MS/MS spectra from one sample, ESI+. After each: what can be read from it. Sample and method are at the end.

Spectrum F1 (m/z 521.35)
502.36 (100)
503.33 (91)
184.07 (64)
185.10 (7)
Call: Best ion formula, uncertain: C26H51NO7P+. The selected precursor is its M+1 isotope peak. Retention 2377 s. Energy setting: 35.

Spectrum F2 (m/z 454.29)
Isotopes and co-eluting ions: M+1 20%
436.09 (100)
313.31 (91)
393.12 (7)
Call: Best ion formula, uncertain: C21H45NO7P+. A better scan would help confirm this. Retention 2396 s. Energy setting: 35.

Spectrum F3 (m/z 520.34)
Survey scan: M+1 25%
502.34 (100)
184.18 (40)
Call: Best ion formula, uncertain: C26H51NO7P+. A better scan would help confirm this. Retention 2379 s. Energy setting: 35.

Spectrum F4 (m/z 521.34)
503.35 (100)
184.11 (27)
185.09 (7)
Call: Best ion formula, uncertain: C26H51NO7P+. The selected precursor is its M+1 isotope peak. Retention 2381 s. Energy setting: 35.

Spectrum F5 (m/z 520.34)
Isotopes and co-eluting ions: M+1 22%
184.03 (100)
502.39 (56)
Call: Best ion formula, uncertain: C26H51NO7P+. A better scan would help confirm this. Retention 2339 s. Energy setting: 35.

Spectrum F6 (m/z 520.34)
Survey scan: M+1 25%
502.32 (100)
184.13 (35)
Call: Best ion formula, uncertain: C26H51NO7P+. A better scan would help confirm this. Retention 2385 s. Energy setting: 35.

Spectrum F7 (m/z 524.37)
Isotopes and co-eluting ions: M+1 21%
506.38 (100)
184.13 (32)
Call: Best ion formula, uncertain: C26H55NO7P+. A better scan would help confirm this. Retention 2337 s. Energy setting: 35.

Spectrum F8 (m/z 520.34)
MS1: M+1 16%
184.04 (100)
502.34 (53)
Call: C26H51NO7P+; most likely C26H50NO7P as [M+H]+. No structure assigned. Likely class: Glycerophospholipids. A better scan would help confirm this. Retention 2340 s. Energy setting: 35.

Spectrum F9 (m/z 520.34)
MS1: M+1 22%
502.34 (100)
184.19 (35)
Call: Best ion formula, uncertain: C26H51NO7P+. A better scan would help confirm this. Retention 2377 s. Energy setting: 35.

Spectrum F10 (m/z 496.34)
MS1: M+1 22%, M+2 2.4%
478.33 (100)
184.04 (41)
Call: Best ion formula, uncertain: C24H51NO7P+. Likely class: Glycerophospholipids. A better scan would help confirm this. Retention 2577 s. Energy setting: 35.

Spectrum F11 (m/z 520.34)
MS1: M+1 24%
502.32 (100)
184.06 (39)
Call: Best ion formula, uncertain: C26H51NO7P+. A better scan would help confirm this. Retention 2380 s. Energy setting: 35.

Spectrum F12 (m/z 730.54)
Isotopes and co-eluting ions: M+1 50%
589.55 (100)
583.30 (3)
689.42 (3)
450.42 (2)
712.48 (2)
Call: Composition C40H77NO8P+; not identified further. A better scan would help confirm this. Retention 2558 s. Energy setting: 35.

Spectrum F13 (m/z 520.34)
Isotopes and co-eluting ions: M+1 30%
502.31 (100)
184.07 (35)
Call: Best ion formula, uncertain: C26H51NO7P+. A better scan would help confirm this. Retention 2384 s. Energy setting: 35.

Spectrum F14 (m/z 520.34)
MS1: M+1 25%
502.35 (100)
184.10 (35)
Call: Best ion formula, uncertain: C26H51NO7P+. A better scan would help confirm this. Retention 2375 s. Energy setting: 35.

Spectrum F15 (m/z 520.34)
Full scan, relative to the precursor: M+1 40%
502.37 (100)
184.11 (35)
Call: Best ion formula, uncertain: C26H51NO7P+. A better scan would help confirm this. Retention 2371 s. Energy setting: 35.

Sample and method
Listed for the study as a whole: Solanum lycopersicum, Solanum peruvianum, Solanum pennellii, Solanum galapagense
MS platform: LTQ-FT (Thermo Fisher Scientific)
Sample metadata: cultivar: LA0372; tissue: fruit; organism: Solanum peruvianum
Title: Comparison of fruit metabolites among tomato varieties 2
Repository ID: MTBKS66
